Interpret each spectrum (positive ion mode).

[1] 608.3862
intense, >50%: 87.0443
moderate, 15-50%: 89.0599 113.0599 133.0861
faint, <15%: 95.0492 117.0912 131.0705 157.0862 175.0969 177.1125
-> [M+NH4]+ of C26H54O14, probably HO-PEG13-OH, OCCOCCOCCOCCOCCOCCOCCOCCOCCOCCOCCOCCOCCO. Likely class: Organooxygen compounds. Retention time: 314 s.
Possible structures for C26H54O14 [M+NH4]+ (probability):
- HO-PEG13-OH, OCCOCCOCCOCCOCCOCCOCCOCCOCCOCCOCCOCCOCCO (0.79)
- none of these (0.21)
Assigned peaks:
- 87.0443 C4H7O2+
- 89.0599 C4H9O2+ (piece *CCOCCO)
- 95.0492 C6H7O+
- 113.0599 C6H9O2+
- 117.0912 C6H13O2+
- 131.0705 C6H11O3+
- 133.0861 C6H13O3+ (piece *CCOCCOCCO)
- 157.0862 C8H13O3+
- 175.0969 C8H15O4+
- 177.1125 C8H17O4+ (piece *CCOCCOCCOCCO)

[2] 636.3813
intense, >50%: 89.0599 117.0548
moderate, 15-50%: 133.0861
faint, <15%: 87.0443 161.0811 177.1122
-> [M+NH4]+ of C27H54O15, probably COC(=O)COCCOCCOCCOCCOCCOCCOCCOCCOCCOCCOCCOCCO. Likely class: Carboxylic acids and derivatives. Retention time: 315 s.
Possible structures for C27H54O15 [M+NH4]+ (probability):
- COC(=O)COCCOCCOCCOCCOCCOCCOCCOCCOCCOCCOCCOCCO (0.73)
- O=C(O)CCOCCOCCOCCOCCOCCOCCOCCOCCOCCOCCOCCOCCO (0.06)
- none of these (0.21)
Assigned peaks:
- 87.0443 C4H7O2+
- 89.0599 C4H9O2+ (piece *CCOCCO)
- 117.0548 C5H9O3+
- 133.0861 C6H13O3+ (piece *CCOCCOCCO)
- 161.0811 C7H13O4+
- 177.1122 C8H17O4+ (piece *CCOCCOCCOCCO)

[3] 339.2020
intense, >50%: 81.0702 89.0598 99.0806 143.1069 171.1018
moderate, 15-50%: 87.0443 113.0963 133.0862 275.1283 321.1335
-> Tentative composition C15H31O8+. Retention time: 316 s.
Assigned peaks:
- 81.0702 C6H9+
- 87.0443 C4H7O2+
- 89.0598 C4H9O2+
- 99.0806 C6H11O+
- 113.0963 C7H13O+
- 133.0862 C6H13O3+
- 143.1069 C8H15O2+
- 171.1018 C9H15O3+

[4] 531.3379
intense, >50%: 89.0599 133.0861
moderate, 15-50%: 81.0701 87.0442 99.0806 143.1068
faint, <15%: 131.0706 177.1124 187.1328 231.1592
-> Ion C24H51O12+, likely [M+H]+ of C24H50O12; structure open. Retention time: 316 s.
Possible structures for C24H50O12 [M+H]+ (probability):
- CCC(COCCOCCOCCO)(COCCOCCOCCO)COCCOCCOCCO (0.12)
- OCCOCCOCCOCCOCCOCCCCC(O)COCCOCCOCCOCCO (in silico) (0.05)
- none of these (0.83)
Assigned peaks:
- 81.0701 C6H9+
- 87.0442 C4H7O2+
- 89.0599 C4H9O2+
- 99.0806 C6H11O+
- 131.0706 C6H11O3+
- 133.0861 C6H13O3+
- 143.1068 C8H15O2+
- 177.1124 C8H17O4+
- 187.1328 C10H19O3+
- 231.1592 C12H23O4+

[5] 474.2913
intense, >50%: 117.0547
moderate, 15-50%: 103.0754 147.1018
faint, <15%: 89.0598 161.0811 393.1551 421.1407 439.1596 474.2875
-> Tentatively COCCOCCOCCOCCOCCOCCOCCOCCOCC(=O)OC or a related isomer (C20H40O11, [M+NH4]+). Likely class: Carboxylic acids and derivatives. Retention time: 317 s.
Possible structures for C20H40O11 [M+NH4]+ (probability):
- COCCOCCOCCOCCOCCOCCOCCOCCOCC(=O)OC (0.37)
- COCCOCCOCCOCCOCCOCCOCCOCCOCCC(=O)O (0.05)
- none of these (0.58)
Assigned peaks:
- 89.0598 C4H9O2+
- 103.0754 C5H11O2+
- 117.0547 C5H9O3+
- 147.1018 C7H15O3+
- 161.0811 C7H13O4+
- 474.2875 C20H44NO11+ precursor

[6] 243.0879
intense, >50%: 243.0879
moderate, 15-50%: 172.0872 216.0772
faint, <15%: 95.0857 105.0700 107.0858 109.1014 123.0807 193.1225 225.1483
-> [M+H]+ of C12H10N4O2; probably lumichrome, Cc1cc2nc3[nH]c(=O)[nH]c(=O)c3nc2cc1C or a near isomer. Retention time: 317 s.

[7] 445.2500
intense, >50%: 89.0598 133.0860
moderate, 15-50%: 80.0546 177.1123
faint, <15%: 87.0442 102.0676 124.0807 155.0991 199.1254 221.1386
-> Low-mass fragments fit 133.0860 C6H13O3+, 89.0598 C4H9O2+, 87.0442 C4H7O2+. Commonly read as 133.0860 (polyethylene glycol unit), 89.0598 (polyethylene glycol unit), though other structures fit. Retention time: 317 s.

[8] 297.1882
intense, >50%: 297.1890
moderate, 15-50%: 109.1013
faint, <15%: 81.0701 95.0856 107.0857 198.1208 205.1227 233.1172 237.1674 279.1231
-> Losses from the precursor: C2H4O2 to 237.1674. Low-mass fragments fit 109.1013 C8H13+, 107.0857 C8H11+, 95.0856 C7H11+, 81.0701 C6H9+. Retention time: 318 s.

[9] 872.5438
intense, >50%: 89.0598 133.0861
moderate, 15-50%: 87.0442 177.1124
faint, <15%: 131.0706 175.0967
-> [M+NH4]+ of C38H78O20, probably OCCOCCOCCOCCOCCOCCOCCOCCOCCOCCOCCOCCOCCOCCOCCOCCOCCOCCOCCO. Likely class: Organooxygen compounds. Retention time: 319 s.
Possible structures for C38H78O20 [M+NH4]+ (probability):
- OCCOCCOCCOCCOCCOCCOCCOCCOCCOCCOCCOCCOCCOCCOCCOCCOCCOCCOCCO (0.73)
- none of these (0.27)
Assigned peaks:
- 87.0442 C4H7O2+
- 89.0598 C4H9O2+ (piece *CCOCCO)
- 131.0706 C6H11O3+
- 133.0861 C6H13O3+ (piece *CCOCCOCCO)
- 175.0967 C8H15O4+
- 177.1124 C8H17O4+ (piece *CCOCCOCCOCCO)

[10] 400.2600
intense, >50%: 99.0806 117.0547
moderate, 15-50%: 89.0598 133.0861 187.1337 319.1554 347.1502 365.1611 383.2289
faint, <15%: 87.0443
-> Low-mass fragments fit 133.0861 C6H13O3+, 117.0547 C5H9O3+, 99.0806 C6H11O+, 89.0598 C4H9O2+, 87.0443 C4H7O2+. Commonly read as 133.0861 (polyethylene glycol unit), 89.0598 (polyethylene glycol unit), though other structures fit. Retention time: 320 s.

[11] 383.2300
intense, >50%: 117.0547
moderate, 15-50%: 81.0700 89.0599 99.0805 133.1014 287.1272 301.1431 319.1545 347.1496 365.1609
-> Low-mass fragments fit 133.1014 C10H13+, 117.0547 C5H9O3+, 99.0805 C6H11O+, 89.0599 C4H9O2+, 81.0700 C6H9+. Commonly read as 89.0599 (polyethylene glycol unit), though other structures fit. Retention time: 320 s.

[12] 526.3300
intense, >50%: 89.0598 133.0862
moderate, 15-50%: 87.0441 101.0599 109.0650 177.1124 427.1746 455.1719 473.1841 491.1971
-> Low-mass fragments fit 133.0862 C6H13O3+, 109.0650 C7H9O+, 101.0599 C5H9O2+, 89.0598 C4H9O2+, 87.0441 C4H7O2+. Commonly read as 133.0862 (polyethylene glycol unit), 89.0598 (polyethylene glycol unit), though other structures fit. Formula candidates: C28H49NO6P+ (score 0.27, explains 63%). Retention time: 321 s.

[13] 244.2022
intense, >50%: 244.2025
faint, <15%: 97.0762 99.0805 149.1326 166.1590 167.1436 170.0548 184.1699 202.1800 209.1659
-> Ion C12H26N3O2+, likely [M+H]+ of C12H25N3O2; structure open. A better scan would help confirm this. Retention time: 321 s.
Assigned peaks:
- 97.0762 C5H9N2+
- 99.0805 C6H11O+
- 149.1326 C11H17+ (CH9N3O2 lost)
- 166.1590 C11H20N+ (CH6N2O2 lost)
- 167.1436 C11H19O+ (CH7N3O lost)
- 184.1699 C11H22NO+ (CH4N2O lost)
- 202.1800 C11H24NO2+ (CH2N2 lost)
- 209.1659 C12H21N2O+ (H2O + NH3 lost)
- 244.2025 C12H26N3O2+ precursor

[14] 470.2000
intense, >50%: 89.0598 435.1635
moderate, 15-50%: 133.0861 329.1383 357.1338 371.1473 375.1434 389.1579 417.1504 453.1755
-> Losses from the precursor: H2O + NH3 to 435.1635. Low-mass fragments fit 133.0861 C6H13O3+, 89.0598 C4H9O2+. Commonly read as 133.0861 (polyethylene glycol unit), 89.0598 (polyethylene glycol unit), though other structures fit. Formula candidates: C18H36N3O7S2+ (score 0.14, explains 74%). Retention time: 322 s.

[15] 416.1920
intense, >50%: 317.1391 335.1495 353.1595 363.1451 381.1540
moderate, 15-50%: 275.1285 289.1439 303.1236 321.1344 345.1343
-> Ion C19H30NO9+, likely [M+NH4]+ of C19H26O9; structure open. Retention time: 322 s.
Assigned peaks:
- 275.1285 C16H19O4+
- 289.1439 C17H21O4+
- 303.1236 C17H19O5+
- 317.1391 C18H21O5+ (CH9NO4 lost)
- 321.1344 C17H21O6+ (C2H9NO3 lost)
- 335.1495 C18H23O6+ (CH7NO3 lost)
- 345.1343 C19H21O6+ (H9NO3 lost)
- 353.1595 C18H25O7+ (CH5NO2 lost)
- 363.1451 C19H23O7+ (2 H2O + NH3 lost)
- 381.1540 C19H25O8+ (H2O + NH3 lost)

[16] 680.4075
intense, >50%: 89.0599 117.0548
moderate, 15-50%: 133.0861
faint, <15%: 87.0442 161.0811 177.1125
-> Tentatively COC(=O)COCCOCCOCCOCCOCCOCCOCCOCCOCCOCCOCCOCCOCCO (C29H58O16, [M+NH4]+). Likely class: Carboxylic acids and derivatives. Retention time: 323 s.
Possible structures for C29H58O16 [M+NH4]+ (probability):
- COC(=O)COCCOCCOCCOCCOCCOCCOCCOCCOCCOCCOCCOCCOCCO (0.69)
- O=C(O)CCOCCOCCOCCOCCOCCOCCOCCOCCOCCOCCOCCOCCOCCO (0.03)
- none of these (0.28)
Assigned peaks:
- 87.0442 C4H7O2+
- 89.0599 C4H9O2+
- 117.0548 C5H9O3+
- 133.0861 C6H13O3+
- 161.0811 C7H13O4+
- 177.1125 C8H17O4+

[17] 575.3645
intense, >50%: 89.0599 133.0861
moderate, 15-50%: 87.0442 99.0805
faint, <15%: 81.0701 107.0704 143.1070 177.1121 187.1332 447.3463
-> Ion C26H55O13+, likely [M+H]+ of C26H54O13; structure open. Likely class: Organooxygen compounds. Retention time: 323 s.
Possible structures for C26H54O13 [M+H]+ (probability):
- CCC(CO)(COCCOCCOCCOCCOCCO)COCCOCCOCCOCCOCCO (in silico) (0.11)
- none of these (0.89)
Assigned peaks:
- 81.0701 C6H9+
- 87.0442 C4H7O2+
- 89.0599 C4H9O2+
- 99.0805 C6H11O+
- 107.0704 C4H11O3+
- 133.0861 C6H13O3+
- 143.1070 C8H15O2+
- 177.1121 C8H17O4+
- 187.1332 C10H19O3+

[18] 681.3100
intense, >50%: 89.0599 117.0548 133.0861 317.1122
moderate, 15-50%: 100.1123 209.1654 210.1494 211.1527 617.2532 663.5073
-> Low-mass fragments fit 133.0861 C6H13O3+, 117.0548 C5H9O3+, 100.1123 C6H14N+, 89.0599 C4H9O2+. Commonly read as 133.0861 (polyethylene glycol unit), 89.0599 (polyethylene glycol unit), though other structures fit. Retention time: 323 s.

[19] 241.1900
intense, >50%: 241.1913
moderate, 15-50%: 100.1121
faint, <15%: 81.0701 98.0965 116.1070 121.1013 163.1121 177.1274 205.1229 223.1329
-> Possibly a dimer of the ion at 121.1013. Low-mass fragments fit 121.1013 C9H13+, 116.1070 C6H14NO+, 100.1121 C6H14N+, 98.0965 C6H12N+, 81.0701 C6H9+. Retention time: 324 s.

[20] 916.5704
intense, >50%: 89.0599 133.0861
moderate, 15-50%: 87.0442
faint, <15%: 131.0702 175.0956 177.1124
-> [M+NH4]+ of C40H82O21, probably OCCOCCOCCOCCOCCOCCOCCOCCOCCOCCOCCOCCOCCOCCOCCOCCOCCOCCOCCOCCO. Retention time: 325 s.
Possible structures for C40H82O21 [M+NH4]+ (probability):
- OCCOCCOCCOCCOCCOCCOCCOCCOCCOCCOCCOCCOCCOCCOCCOCCOCCOCCOCCOCCO (0.77)
- none of these (0.23)
Assigned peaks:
- 87.0442 C4H7O2+
- 89.0599 C4H9O2+ (piece *CCOCCO)
- 131.0702 C6H11O3+
- 133.0861 C6H13O3+ (piece *CCOCCOCCO)
- 177.1124 C8H17O4+ (piece *CCOCCOCCOCCO)

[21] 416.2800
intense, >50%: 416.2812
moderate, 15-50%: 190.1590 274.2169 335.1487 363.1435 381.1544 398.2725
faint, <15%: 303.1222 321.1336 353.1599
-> Ion C25H38NO4+, likely [M+H]+ of C25H37NO4; structure open. Retention time: 327 s.

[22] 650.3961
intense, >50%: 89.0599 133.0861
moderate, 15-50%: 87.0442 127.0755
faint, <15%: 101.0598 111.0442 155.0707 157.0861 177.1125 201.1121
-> Ion C28H60NO15+, likely [M+NH4]+ of C28H56O15; structure open. Retention time: 327 s.
Assigned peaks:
- 87.0442 C4H7O2+
- 89.0599 C4H9O2+
- 101.0598 C5H9O2+
- 111.0442 C6H7O2+
- 127.0755 C7H11O2+
- 133.0861 C6H13O3+
- 155.0707 C8H11O3+
- 157.0861 C8H13O3+
- 177.1125 C8H17O4+
- 201.1121 C10H17O4+

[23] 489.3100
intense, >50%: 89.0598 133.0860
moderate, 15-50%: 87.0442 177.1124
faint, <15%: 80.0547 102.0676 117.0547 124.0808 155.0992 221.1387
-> Tentative composition C21H46NO11+. The selected precursor is its M+1 isotope peak. Retention time: 328 s.

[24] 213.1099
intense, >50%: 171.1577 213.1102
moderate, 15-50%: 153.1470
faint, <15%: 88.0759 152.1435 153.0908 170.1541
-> Low-mass fragments fit 88.0759 C4H10NO+. Retention time: 328 s.

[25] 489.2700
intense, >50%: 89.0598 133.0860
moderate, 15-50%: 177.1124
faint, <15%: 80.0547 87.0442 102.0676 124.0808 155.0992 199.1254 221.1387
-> Tentative composition C24H41O10+. Another ion of the same compound would help confirm this. Retention time: 328 s.
Assigned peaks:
- 87.0442 C4H7O2+
- 89.0598 C4H9O2+
- 133.0860 C6H13O3+
- 177.1124 C8H17O4+
- 221.1387 C10H21O5+

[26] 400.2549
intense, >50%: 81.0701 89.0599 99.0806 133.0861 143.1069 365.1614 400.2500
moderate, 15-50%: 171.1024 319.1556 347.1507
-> Formula candidates: C17H38NO9+ (score 0.54, explains 52%). If right, neutral C17H34O9, [M+NH4]+. Under C17H38NO9+: fragment formulas: 171.1024 C9H15O3+, 143.1069 C8H15O2+, 133.0861 C6H13O3+, 99.0806 C6H11O+, 89.0599 C4H9O2+, 81.0701 C6H9+. Retention time: 330 s.

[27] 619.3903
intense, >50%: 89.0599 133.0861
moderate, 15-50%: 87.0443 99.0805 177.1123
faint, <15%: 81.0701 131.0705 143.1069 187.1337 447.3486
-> Tentative composition C28H59O14+. Retention time: 330 s.
Assigned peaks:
- 81.0701 C6H9+
- 87.0443 C4H7O2+
- 89.0599 C4H9O2+
- 99.0805 C6H11O+
- 131.0705 C6H11O3+
- 133.0861 C6H13O3+
- 143.1069 C8H15O2+
- 177.1123 C8H17O4+
- 187.1337 C10H19O3+

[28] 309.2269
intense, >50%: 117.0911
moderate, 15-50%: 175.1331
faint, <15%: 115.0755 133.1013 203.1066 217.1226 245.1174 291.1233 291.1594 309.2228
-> Ion C15H33O6+, likely [M+H]+ of C15H32O6; structure open. A better scan would help confirm this. Retention time: 331 s.
Assigned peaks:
- 115.0755 C6H11O2+
- 117.0911 C6H13O2+
- 133.1013 C10H13+
- 175.1331 C9H19O3+

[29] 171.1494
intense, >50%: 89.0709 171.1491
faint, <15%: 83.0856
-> Ion C9H19N2O+, likely [M+H]+ of C9H18N2O; structure open. Retention time: 331 s.
Possible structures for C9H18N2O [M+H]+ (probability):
- 2-amino-N-cyclohexylpropanamide, CC(N)C(=O)NC1CCCCC1 (0.08)
- 2-(methylamino)-N-(1-methylcyclopentyl)acetamide, CNCC(=O)NC1(C)CCCC1 (0.04)
- 1-Cyclohexyl-3-ethylurea, CCNC(=O)NC1CCCCC1 (0.04)
- none of these (0.84)
Assigned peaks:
- 83.0856 C6H11+ (C3H8N2O lost)
- 89.0709 C3H9N2O+ (C6H10 lost)
- 171.1491 C9H19N2O+ precursor

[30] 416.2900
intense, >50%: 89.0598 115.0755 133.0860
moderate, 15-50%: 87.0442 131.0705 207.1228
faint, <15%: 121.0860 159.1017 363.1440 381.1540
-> Low-mass fragments fit 159.1017 C8H15O3+, 133.0860 C6H13O3+, 131.0705 C6H11O3+, 121.0860 C5H13O3+, 115.0755 C6H11O2+, 89.0598 C4H9O2+, 87.0442 C4H7O2+. Commonly read as 133.0860 (polyethylene glycol unit), 89.0598 (polyethylene glycol unit), though other structures fit. Retention time: 331 s.

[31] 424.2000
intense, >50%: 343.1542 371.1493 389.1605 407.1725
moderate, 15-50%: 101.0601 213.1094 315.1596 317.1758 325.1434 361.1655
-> Losses from the precursor: NH3 to 407.1725. Low-mass fragments fit 101.0601 C5H9O2+. Retention time: 332 s.

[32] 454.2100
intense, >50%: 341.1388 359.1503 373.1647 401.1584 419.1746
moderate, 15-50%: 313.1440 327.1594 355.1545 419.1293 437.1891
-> Ion C22H32NO9+, likely [M+NH4]+ of C22H28O9; structure open. Retention time: 333 s.
Assigned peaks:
- 313.1440 C19H21O4+
- 327.1594 C20H23O4+
- 341.1388 C20H21O5+
- 355.1545 C21H23O5+ (CH9NO4 lost)
- 359.1503 C20H23O6+ (C2H9NO3 lost)
- 373.1647 C21H25O6+ (CH7NO3 lost)

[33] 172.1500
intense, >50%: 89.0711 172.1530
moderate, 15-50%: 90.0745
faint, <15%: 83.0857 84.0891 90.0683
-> Unknown. Retention time: 334 s.

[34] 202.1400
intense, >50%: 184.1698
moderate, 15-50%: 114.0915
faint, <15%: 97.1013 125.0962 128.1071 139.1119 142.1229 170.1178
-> No annotation. Retention time: 335 s.

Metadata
Source given for the study: environmental samples
Acquired on: Q Exactive
Study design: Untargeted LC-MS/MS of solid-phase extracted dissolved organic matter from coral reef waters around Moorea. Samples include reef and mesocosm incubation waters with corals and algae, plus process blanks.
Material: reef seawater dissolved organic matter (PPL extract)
Extract: solid-phase extraction (PPL)
Setting: coral reef, Moorea
Project: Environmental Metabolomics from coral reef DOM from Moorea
